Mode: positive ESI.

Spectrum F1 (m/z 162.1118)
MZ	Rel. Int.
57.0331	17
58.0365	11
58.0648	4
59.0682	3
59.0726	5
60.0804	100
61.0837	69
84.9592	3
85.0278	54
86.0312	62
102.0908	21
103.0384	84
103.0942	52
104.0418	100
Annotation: Composition C7H16NO3+; not identified further. Much of the strong signal is not assigned to this ion. Eluted at 1.1 min.

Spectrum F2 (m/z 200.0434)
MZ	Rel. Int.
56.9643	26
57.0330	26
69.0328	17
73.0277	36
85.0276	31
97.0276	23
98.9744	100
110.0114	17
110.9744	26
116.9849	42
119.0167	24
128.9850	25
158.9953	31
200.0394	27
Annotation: Likely calcium adduct ion: CaC4H13N2O3Na+. Estimated probability 0.63. Eluted at 1.1 min.

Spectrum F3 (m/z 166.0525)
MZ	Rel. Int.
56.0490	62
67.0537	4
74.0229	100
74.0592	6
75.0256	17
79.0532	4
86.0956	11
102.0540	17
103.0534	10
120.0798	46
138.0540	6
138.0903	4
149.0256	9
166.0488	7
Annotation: [M+H]+ of C5H11NO3S, probably Methionine sulfoxide, C[S+]([O-])CCC(N)C(=O)O. Estimated probability 0.85. Eluted at 1.1 min.
Possible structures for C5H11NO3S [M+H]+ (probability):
  Methionine sulfoxide, C[S+]([O-])CCC(N)C(=O)O (0.85)
  something else (0.15)
Fragment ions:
  149.0256 C5H9O3S+ loss of NH3
  102.0540 C4H8NO2+ loss of CH4OS
  86.0956 C5H12N+ loss of SO3
  74.0592 C3H8NO+ loss of C2H4O2S
  74.0229 C2H4NO2+ loss of C3H8OS
  67.0537 C5H7+ loss of H5NO3S
  56.0490 C3H6N+

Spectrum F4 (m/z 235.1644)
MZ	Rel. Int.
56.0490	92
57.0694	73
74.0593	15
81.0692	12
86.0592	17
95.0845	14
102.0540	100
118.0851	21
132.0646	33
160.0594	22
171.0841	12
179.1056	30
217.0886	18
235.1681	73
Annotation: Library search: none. Candidate ion formulas, none certain: C10H23N2O4+ (score 0.28, explains 75%). By mass alone: 132.0646 C5H10NO3+, 118.0851 C5H12NO2+, 102.0540 C4H8NO2+, 95.0845 C7H11+, 86.0592 C4H8NO+, 81.0692 C6H9+, 74.0593 C3H8NO+, 57.0694 C4H9+, 56.0490 C3H6N+. Eluted at 1.1 min.

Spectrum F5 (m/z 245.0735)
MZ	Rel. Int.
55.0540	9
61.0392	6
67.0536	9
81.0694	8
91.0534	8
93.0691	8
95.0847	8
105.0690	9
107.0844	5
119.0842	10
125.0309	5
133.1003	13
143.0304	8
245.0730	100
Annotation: Tentative composition C7H14N2NaO6+. Another ion of the same compound would help confirm this. Estimated probability 0.83. Eluted at 1.1 min.
Fragment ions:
  245.0730 C7H14N2NaO6+ (precursor)
  143.0304 C4H8NaO4+
  125.0309 C3H6N2NaO2+
  95.0847 C7H11+
  93.0691 C7H9+
  91.0534 C7H7+
  81.0694 C6H9+
  67.0536 C5H7+
  55.0540 C4H7+

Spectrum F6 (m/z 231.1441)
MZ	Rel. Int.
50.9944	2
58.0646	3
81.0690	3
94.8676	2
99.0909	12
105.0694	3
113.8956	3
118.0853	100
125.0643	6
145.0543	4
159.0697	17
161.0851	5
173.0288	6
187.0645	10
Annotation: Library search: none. Candidate ion formulas, none certain: C9H19N4O3+ (score 0.27, explains 47%). By mass alone: 118.0853 C5H12NO2+, 99.0909 C5H11N2+. Eluted at 1.1 min.

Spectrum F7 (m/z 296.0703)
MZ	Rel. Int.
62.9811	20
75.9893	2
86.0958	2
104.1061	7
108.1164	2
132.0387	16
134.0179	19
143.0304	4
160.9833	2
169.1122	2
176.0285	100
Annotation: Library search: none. Candidate ion formulas, none certain: C10H19NO5PS+ (score 0.21, explains 54%). Precursor loses C6H10O5 to 134.0179. Eluted at 1.1 min.

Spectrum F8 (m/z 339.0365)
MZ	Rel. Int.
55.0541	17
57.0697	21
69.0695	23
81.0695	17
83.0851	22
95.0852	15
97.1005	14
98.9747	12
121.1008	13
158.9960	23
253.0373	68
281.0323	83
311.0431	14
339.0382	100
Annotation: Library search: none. No formula scored well. By mass alone: 121.1008 C9H13+, 97.1005 C7H13+, 95.0852 C7H11+, 83.0851 C6H11+, 81.0695 C6H9+, 69.0695 C5H9+, 57.0697 C4H9+, 55.0541 C4H7+. Eluted at 1.1 min.

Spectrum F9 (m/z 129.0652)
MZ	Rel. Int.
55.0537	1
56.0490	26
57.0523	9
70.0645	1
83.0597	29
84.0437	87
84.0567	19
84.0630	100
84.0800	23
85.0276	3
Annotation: Composition C5H9N2O2+; not identified further. Class: Carboxylic acids and derivatives. Estimated probability 1.00. Eluted at 1.1 min.
Possible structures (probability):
  Glutamine, NC(=O)CCC(N)C(=O)O as [M+H-H2O]+ (0.30)
  2-Amino-4-cyanobutanoic acid, N#CCCC(N)C(=O)O as [M+H]+ (0.05)
  something else (0.65)
Fragment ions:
  84.0437 C4H6NO+ loss of CH3NO
  83.0597 C4H7N2+ loss of CH2O2
  56.0490 C3H6N+ loss of C2H3NO2

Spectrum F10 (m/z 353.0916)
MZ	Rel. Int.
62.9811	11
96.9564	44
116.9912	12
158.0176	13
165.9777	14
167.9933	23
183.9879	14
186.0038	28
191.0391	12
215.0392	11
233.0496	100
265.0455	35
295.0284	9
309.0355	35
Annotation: Likely calcium adduct ion: CaC12H25O7S+. Estimated probability 0.65. Eluted at 1.1 min.

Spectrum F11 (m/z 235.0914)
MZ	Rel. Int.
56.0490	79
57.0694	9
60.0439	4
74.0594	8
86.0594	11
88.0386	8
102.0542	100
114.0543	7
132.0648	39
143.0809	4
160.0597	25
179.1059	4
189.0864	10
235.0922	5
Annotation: [M+H]+ of C8H14N2O6, probably Ethylenediaminetriacetic acid, O=C(O)CNCCN(CC(=O)O)CC(=O)O. Estimated probability 0.70. Eluted at 1.2 min.
Possible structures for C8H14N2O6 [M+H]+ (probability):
  Ethylenediaminetriacetic acid, O=C(O)CNCCN(CC(=O)O)CC(=O)O (0.70)
  something else (0.30)
Fragment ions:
  235.0922 C8H15N2O6+ (precursor)
  189.0864 C7H13N2O4+ loss of CH2O2
  160.0597 C6H10NO4+ loss of C2H5NO2
  132.0648 C5H10NO3+
  114.0543 C5H8NO2+
  102.0542 C4H8NO2+
  88.0386 C3H6NO2+
  86.0594 C4H8NO+
  74.0594 C3H8NO+
  60.0439 C2H6NO+
  57.0694 C4H9+
  56.0490 C3H6N+

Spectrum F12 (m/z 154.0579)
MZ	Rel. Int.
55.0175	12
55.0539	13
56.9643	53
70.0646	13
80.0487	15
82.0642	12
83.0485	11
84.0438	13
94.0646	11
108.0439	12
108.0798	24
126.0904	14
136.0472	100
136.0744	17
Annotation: Composition C4H9N3NaO2+; not identified further. This scan alone may not settle the call. Eluted at 1.2 min.

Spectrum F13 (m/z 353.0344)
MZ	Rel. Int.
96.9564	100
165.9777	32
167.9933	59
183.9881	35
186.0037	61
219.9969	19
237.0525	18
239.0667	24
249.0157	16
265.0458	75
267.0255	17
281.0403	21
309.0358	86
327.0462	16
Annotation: Likely metal adduct ion. Estimated probability 0.65. Eluted at 1.2 min.

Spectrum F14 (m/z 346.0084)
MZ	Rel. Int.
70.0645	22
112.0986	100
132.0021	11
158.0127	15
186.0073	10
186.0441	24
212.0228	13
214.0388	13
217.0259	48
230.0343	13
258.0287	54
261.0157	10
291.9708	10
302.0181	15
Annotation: Likely metal adduct ion. Estimated probability 0.73. Eluted at 1.2 min.

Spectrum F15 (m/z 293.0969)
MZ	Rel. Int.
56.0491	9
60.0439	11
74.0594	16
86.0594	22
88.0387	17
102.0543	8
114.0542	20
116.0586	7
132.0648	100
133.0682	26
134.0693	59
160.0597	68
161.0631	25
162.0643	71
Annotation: [M+H]+ of C10H16N2O8, probably EDTA, O=C(O)CN(CCN(CC(=O)O)CC(=O)O)CC(=O)O. Class: Carboxylic acids and derivatives. Estimated probability 0.77. Eluted at 1.2 min.
Possible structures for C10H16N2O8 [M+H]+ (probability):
  EDTA, O=C(O)CN(CCN(CC(=O)O)CC(=O)O)CC(=O)O (0.77)
  CC(N(CC(=O)O)CC(=O)O)N(CC(=O)O)CC(=O)O (0.03)
  something else (0.20)
Fragment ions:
  160.0597 C6H10NO4+
  132.0648 C5H10NO3+
  114.0542 C5H8NO2+
  102.0543 C4H8NO2+
  88.0387 C3H6NO2+
  86.0594 C4H8NO+
  74.0594 C3H8NO+
  60.0439 C2H6NO+
  56.0491 C3H6N+

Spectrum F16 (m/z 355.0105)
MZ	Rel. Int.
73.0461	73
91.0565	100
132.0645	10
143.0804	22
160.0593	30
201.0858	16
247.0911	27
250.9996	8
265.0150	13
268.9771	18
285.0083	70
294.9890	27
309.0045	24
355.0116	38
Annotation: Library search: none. No formula scored well. Precursor loses CH2O2 to 309.0045, C2H4O2 to 294.9890. By mass alone: 143.0804 C6H11N2O2+, 132.0645 C5H10NO3+. Eluted at 1.2 min.

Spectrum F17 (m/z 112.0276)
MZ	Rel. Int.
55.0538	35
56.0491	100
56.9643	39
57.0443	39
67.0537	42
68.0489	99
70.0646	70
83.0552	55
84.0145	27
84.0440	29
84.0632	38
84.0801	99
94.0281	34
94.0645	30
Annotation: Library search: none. No formula scored well. Eluted at 1.2 min.

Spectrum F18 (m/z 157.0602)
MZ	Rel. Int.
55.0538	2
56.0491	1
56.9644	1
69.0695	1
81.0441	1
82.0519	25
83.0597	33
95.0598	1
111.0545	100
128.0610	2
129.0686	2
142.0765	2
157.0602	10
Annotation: [M+H]+ of C6H8N2O3, probably O=C(O)C(O)Cc1c[nH]cn1. Estimated probability 0.81. Eluted at 1.2 min.
Possible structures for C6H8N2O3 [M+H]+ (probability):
  O=C(O)C(O)Cc1c[nH]cn1 (0.81)
  something else (0.19)
Fragment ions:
  157.0602 C6H9N2O3+ (precursor)
  111.0545 C5H7N2O+ loss of CH2O2
  83.0597 C4H7N2+ loss of C2H2O3

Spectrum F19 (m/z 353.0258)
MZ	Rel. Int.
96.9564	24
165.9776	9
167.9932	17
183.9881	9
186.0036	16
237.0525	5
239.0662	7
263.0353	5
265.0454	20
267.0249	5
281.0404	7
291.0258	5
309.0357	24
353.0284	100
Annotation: Likely calcium adduct ion: CaC13H12N3O5Na+. Estimated probability 0.70. Eluted at 1.2 min.

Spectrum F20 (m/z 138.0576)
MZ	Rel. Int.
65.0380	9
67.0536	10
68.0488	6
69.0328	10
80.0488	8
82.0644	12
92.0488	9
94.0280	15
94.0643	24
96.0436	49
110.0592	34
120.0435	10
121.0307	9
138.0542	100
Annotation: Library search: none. No formula scored well. Precursor loses NH3 to 121.0307. Eluted at 1.2 min.

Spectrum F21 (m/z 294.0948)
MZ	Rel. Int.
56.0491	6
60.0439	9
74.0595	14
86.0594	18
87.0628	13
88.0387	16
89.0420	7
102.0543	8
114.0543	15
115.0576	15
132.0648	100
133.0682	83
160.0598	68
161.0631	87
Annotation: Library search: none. No formula scored well. By mass alone: 160.0598 C6H10NO4+, 132.0648 C5H10NO3+, 114.0543 C5H8NO2+, 102.0543 C4H8NO2+, 88.0387 C3H6NO2+, 86.0594 C4H8NO+, 74.0595 C3H8NO+, 60.0439 C2H6NO+, 56.0491 C3H6N+. Eluted at 1.2 min.

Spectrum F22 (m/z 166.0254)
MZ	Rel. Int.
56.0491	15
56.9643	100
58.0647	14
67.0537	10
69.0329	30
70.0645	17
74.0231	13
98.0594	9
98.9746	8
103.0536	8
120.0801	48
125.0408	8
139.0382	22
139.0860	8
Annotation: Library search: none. No formula scored well. By mass alone: 98.0594 C5H8NO+, 74.0231 C2H4NO2+, 70.0645 C4H8N+, 69.0329 C4H5O+, 58.0647 C3H8N+, 56.0491 C3H6N+. Eluted at 1.2 min.

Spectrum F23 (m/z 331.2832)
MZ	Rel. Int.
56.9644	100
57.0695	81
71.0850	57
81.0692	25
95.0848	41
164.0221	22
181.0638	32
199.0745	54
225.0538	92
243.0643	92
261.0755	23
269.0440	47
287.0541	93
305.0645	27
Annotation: Composition C19H39O4+; not identified further. Much of the strong signal is not assigned to this ion. Eluted at 1.2 min.

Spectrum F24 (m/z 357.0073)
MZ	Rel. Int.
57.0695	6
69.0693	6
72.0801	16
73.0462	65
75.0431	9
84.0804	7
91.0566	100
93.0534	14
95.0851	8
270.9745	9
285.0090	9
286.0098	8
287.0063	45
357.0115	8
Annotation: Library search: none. No formula scored well. By mass alone: 95.0851 C7H11+, 84.0804 C5H10N+, 75.0431 C3H7O2+, 72.0801 C4H10N+, 69.0693 C5H9+, 57.0695 C4H9+. Eluted at 1.2 min.

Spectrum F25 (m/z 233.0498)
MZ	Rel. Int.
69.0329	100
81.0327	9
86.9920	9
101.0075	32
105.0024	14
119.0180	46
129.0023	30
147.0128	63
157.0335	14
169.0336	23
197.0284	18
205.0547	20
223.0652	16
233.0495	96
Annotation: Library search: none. No formula scored well. Precursor loses CO to 205.0547, 2 H2O to 197.0284, CH2O2 + H2O to 169.0336, C5H8O4 to 101.0075. Eluted at 1.2 min.

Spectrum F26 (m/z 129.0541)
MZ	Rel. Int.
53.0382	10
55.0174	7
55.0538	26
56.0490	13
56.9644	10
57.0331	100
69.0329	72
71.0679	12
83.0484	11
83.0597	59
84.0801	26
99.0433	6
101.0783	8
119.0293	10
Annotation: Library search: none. No formula scored well. Precursor loses CH2O2 to 83.0484, C2H4O2 to 69.0329, C2H2O3 to 55.0538. By mass alone: 99.0433 C5H7O2+, 83.0597 C4H7N2+, 83.0484 C5H7O+, 69.0329 C4H5O+, 57.0331 C3H5O+, 56.0490 C3H6N+, 55.0538 C4H7+, 55.0174 C3H3O+, 53.0382 C4H5+. Eluted at 1.2 min.

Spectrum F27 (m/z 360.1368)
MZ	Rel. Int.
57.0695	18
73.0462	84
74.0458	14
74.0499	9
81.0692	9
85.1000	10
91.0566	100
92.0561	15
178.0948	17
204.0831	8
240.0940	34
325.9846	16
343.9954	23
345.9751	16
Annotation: Composition C12H23N3NaO8+; not identified further. Another ion of the same compound would help confirm this. Much of the strong signal is not assigned to this ion. Eluted at 1.3 min.

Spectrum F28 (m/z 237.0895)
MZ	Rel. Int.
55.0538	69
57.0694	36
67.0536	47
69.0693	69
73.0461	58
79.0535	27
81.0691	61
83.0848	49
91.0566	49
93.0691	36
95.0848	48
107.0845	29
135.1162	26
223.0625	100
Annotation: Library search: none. No formula scored well. By mass alone: 107.0845 C8H11+, 95.0848 C7H11+, 93.0691 C7H9+, 83.0848 C6H11+, 81.0691 C6H9+, 79.0535 C6H7+, 69.0693 C5H9+, 67.0536 C5H7+, 57.0694 C4H9+, 55.0538 C4H7+. Eluted at 1.3 min.

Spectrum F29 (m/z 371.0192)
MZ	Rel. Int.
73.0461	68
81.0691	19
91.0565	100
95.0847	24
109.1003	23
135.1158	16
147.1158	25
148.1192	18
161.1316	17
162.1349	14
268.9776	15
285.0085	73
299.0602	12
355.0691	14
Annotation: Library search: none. No formula scored well. By mass alone: 161.1316 C12H17+, 147.1158 C11H15+, 135.1158 C10H15+, 109.1003 C8H13+, 95.0847 C7H11+, 81.0691 C6H9+. Eluted at 1.3 min.

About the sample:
Organism or sample type: Homo sapiens
Acquired on: Orbitrap Fusion Lumos
Extract: cold ethanol protein precipitation
Method: C18 HSS T3, positive mode
Group: suite 3 material B
Material: plasma (NIST RM 8231 suite)
Study: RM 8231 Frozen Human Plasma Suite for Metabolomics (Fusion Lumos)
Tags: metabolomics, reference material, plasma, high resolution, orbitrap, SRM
